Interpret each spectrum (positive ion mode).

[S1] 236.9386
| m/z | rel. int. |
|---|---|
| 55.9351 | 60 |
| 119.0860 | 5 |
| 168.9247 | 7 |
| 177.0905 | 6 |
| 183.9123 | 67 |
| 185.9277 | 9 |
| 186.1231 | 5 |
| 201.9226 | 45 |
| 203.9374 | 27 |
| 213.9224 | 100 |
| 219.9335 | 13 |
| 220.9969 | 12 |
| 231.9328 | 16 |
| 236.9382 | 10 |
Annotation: Reads as inorganic or metal-containing ion. Retention 118 s.

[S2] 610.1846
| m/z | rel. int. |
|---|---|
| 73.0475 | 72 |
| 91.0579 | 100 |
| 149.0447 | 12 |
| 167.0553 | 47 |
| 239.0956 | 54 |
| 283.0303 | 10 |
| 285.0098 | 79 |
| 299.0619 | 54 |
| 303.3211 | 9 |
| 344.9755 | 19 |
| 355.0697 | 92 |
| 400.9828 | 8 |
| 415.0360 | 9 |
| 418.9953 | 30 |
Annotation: Reads as siloxane background ion. Retention 67 s.

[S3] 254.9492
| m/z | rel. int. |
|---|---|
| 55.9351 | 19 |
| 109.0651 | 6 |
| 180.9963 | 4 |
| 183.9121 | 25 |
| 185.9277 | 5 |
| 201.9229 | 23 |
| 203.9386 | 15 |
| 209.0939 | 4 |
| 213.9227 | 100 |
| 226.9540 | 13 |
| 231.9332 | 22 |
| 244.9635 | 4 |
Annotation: Reads as inorganic or metal-containing ion. Retention 37 s.

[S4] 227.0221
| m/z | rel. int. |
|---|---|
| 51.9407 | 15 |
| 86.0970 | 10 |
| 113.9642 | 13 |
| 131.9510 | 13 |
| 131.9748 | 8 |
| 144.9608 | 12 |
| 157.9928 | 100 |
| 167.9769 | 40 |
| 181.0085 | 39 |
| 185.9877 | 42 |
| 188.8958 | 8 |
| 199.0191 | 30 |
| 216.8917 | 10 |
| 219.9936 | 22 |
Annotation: Reads as inorganic or metal-containing ion. Retention 18 s.

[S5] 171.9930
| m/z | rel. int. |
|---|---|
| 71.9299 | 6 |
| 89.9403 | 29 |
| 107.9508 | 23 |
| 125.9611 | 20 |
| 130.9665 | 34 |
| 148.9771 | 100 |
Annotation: Reads as inorganic or metal-containing ion. Retention 94 s.

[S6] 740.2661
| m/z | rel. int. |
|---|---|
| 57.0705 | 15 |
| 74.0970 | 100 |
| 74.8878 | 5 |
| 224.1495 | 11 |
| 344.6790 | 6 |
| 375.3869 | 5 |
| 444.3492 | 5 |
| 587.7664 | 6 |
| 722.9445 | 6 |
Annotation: Low-mass fragments fit 74.0970 C4H12N+, 57.0705 C4H9+. No confident formula. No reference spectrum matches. Retention 141 s.

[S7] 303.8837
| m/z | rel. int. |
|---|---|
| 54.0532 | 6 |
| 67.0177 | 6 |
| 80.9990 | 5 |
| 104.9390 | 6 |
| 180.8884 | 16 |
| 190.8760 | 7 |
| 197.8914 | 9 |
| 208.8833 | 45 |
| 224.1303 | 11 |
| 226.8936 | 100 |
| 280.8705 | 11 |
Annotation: Reads as inorganic or metal-containing ion. Retention 53 s.

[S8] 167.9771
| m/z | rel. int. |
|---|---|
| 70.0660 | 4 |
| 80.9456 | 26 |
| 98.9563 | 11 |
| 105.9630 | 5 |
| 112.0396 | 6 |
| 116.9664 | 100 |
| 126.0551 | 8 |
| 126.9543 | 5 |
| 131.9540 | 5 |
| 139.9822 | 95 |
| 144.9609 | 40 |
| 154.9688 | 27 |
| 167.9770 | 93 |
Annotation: Reads as inorganic or metal-containing ion. Retention 59 s.

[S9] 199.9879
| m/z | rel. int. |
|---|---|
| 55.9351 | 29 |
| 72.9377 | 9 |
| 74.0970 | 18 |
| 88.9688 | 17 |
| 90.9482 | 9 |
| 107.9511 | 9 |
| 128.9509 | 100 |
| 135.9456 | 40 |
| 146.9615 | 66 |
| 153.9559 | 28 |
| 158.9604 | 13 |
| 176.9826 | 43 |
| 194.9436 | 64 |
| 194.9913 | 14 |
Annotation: Reads as inorganic or metal-containing ion. Retention 37 s.

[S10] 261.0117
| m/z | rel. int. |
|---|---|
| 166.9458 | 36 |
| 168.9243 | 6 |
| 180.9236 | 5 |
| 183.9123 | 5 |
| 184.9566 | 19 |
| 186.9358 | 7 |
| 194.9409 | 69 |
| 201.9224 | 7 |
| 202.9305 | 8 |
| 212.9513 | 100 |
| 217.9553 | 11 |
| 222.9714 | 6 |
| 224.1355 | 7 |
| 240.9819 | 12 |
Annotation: Reads as inorganic or metal-containing ion. Retention 43 s.

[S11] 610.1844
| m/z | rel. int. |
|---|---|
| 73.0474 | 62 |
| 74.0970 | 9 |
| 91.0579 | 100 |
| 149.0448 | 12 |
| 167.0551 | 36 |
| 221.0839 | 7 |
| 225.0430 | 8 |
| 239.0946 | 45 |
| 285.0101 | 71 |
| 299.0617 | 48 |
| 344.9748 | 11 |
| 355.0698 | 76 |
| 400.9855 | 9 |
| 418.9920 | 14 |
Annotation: Reads as siloxane background ion. Retention 38 s.

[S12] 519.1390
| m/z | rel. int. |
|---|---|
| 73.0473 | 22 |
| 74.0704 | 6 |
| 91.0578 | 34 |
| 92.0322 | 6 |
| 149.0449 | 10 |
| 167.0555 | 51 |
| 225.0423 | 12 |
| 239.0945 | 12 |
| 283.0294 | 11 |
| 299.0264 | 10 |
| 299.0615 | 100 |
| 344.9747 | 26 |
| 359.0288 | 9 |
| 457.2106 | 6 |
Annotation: Reads as siloxane background ion. Retention 4 s.

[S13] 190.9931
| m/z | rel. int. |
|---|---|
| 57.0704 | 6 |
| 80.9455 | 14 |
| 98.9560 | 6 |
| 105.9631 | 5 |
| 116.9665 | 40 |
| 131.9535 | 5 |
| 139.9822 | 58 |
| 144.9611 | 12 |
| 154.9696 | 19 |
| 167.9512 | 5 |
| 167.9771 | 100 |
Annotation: Reads as inorganic or metal-containing ion. Retention 45 s.

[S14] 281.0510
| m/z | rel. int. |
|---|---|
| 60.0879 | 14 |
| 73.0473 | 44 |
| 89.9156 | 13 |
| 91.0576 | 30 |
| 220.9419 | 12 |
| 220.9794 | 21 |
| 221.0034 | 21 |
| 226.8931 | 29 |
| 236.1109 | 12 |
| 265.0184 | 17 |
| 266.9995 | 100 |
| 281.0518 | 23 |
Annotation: Reads as siloxane background ion. Retention 109 s.

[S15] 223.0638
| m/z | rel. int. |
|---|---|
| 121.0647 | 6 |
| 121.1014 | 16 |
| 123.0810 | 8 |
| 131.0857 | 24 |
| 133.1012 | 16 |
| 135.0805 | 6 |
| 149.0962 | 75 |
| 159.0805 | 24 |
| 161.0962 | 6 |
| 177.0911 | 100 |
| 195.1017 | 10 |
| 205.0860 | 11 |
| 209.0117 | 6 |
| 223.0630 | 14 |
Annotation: Low-mass fragments fit 159.0805 C11H11O+, 135.0805 C9H11O+, 131.0857 C10H11+, 121.0647 C8H9O+. No confident formula. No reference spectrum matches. Retention 124 s.

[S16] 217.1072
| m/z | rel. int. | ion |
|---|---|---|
| 55.0549 | 11 | C4H7+ |
| 83.0496 | 25 | C5H7O+ |
| 89.0600 | 15 | C4H9O2+ |
| 98.0603 | 24 |  |
| 101.0599 | 15 | C5H9O2+ |
| 111.0444 | 64 | C6H7O2+ |
| 115.9797 | 8 |  |
| 127.0749 | 10 | C7H11O2+ (loss of C3H6O3) |
| 129.0549 | 11 | C6H9O3+ (loss of C4H8O2) |
| 155.0704 | 100 | C8H11O3+ (loss of C2H6O2) |
| 173.0809 | 70 | C8H13O4+ (loss of C2H4O) |
| 193.9466 | 12 |  |
| 199.0971 | 8 | C10H15O4+ (loss of H2O) |
| 217.1063 | 50 | C10H17O5+ precursor |
Annotation: Tentatively Lactone G (AA-DEG), O=C1CCCCC(=O)OCCOCCO1 or a related isomer (C10H16O5, [M+H]+). Retention 28 s.
Possible structures for C10H16O5 [M+H]+ (probability): 30% Lactone G (AA-DEG), O=C1CCCCC(=O)OCCOCCO1; 70% not listed

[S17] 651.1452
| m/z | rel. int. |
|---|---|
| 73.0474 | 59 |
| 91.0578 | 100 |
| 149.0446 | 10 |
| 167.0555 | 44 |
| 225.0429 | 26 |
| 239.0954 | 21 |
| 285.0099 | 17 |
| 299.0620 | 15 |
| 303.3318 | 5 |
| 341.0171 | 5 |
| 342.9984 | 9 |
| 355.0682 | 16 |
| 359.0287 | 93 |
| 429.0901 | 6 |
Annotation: Reads as siloxane background ion. Retention 5 s.

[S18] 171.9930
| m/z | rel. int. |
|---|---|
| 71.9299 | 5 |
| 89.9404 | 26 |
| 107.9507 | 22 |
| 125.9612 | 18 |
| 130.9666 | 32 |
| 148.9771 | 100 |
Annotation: Reads as inorganic or metal-containing ion. Retention 47 s.

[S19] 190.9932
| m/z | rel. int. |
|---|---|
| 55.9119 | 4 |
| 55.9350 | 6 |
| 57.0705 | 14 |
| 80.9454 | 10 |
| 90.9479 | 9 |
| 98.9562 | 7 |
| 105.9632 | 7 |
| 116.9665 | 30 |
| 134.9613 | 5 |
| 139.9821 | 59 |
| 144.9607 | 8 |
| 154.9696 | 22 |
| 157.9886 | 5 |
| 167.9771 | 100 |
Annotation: Reads as inorganic or metal-containing ion. Retention 84 s.

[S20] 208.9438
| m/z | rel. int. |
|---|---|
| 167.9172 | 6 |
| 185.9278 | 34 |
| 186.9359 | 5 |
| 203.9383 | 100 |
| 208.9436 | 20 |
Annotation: Reads as inorganic or metal-containing ion. Retention 36 s.

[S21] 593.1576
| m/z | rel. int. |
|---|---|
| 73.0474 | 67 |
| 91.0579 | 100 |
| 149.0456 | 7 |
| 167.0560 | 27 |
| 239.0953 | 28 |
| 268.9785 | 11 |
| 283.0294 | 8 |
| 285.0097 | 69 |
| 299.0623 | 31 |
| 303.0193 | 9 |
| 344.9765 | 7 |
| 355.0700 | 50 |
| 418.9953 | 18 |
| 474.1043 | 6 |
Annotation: Reads as siloxane background ion. Retention 15 s.

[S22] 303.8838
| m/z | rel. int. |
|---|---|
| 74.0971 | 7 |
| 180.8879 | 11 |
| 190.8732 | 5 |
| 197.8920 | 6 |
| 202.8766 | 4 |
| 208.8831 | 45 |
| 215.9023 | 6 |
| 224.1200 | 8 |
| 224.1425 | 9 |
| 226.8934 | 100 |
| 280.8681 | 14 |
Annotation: Reads as inorganic or metal-containing ion. Retention 23 s.

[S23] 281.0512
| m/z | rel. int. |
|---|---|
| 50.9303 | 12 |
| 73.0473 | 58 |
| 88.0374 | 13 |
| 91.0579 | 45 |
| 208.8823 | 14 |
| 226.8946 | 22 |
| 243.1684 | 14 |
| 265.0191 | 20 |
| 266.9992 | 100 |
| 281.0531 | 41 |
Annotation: Reads as siloxane background ion. Retention 66 s.

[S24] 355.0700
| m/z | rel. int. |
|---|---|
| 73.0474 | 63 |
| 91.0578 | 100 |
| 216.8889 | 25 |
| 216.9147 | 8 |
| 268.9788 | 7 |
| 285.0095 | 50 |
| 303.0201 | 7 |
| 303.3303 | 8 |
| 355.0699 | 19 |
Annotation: Reads as siloxane background ion. Retention 119 s.

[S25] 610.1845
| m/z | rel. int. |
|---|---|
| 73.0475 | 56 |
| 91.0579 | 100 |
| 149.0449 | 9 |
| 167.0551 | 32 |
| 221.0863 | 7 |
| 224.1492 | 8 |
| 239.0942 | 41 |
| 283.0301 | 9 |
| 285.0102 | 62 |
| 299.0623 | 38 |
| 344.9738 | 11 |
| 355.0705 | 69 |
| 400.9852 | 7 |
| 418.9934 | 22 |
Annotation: Reads as siloxane background ion. Retention 140 s.

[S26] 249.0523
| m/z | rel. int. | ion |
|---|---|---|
| 55.0186 | 34 | C3H3O+ |
| 102.9948 | 13 |  |
| 123.0442 | 15 | C7H7O2+ |
| 131.0257 | 15 |  |
| 147.0805 | 13 |  |
| 159.0206 | 30 | C6H8O3P+ (loss of C3H6O3) |
| 159.0802 | 16 |  |
| 175.0752 | 35 |  |
| 177.0312 | 16 | C6H10O4P+ (loss of C3H4O2) |
| 203.0702 | 62 |  |
| 213.0319 | 30 | C9H10O4P+ (loss of 2 H2O) |
| 231.0417 | 26 | C9H12O5P+ (loss of H2O) |
| 231.0653 | 11 |  |
| 249.0518 | 100 | C9H14O6P+ precursor |
Annotation: Ion formula probably C9H14O6P+. Retention 57 s.

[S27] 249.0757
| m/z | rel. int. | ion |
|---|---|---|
| 55.0186 | 81 | C3H3O+ |
| 102.9944 | 31 |  |
| 123.0441 | 39 | C7H7O2+ |
| 131.0257 | 29 |  |
| 147.0804 | 29 | C10H11O+ |
| 159.0208 | 59 |  |
| 159.0805 | 20 | C11H11O+ (loss of C2H2O4) |
| 175.0754 | 62 | C11H11O2+ (loss of C2H2O3) |
| 177.0309 | 36 |  |
| 203.0703 | 100 | C12H11O3+ (loss of CH2O2) |
| 213.0311 | 58 |  |
| 224.1567 | 16 |  |
| 231.0413 | 43 |  |
| 231.0651 | 20 | C13H11O4+ (loss of H2O) |
Annotation: Ion formula probably C13H13O5+. Retention 79 s.

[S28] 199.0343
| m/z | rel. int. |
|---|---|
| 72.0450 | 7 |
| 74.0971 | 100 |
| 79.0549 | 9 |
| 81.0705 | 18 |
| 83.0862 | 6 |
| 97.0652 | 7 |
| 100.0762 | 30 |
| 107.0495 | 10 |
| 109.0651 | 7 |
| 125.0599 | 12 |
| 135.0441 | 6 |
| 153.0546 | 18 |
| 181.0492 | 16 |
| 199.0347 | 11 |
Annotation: Low-mass fragments fit 72.0450 C3H6NO+. No confident formula. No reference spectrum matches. Retention 34 s.

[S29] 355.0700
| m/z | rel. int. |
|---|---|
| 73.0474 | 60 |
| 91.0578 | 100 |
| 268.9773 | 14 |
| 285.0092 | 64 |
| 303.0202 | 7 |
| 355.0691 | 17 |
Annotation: Reads as siloxane background ion. Retention 64 s.

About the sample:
Acquired on: Q Exactive
Sample metadata: run type: blank; method: LC-MS/MS positive mode, Q Exactive
Dataset: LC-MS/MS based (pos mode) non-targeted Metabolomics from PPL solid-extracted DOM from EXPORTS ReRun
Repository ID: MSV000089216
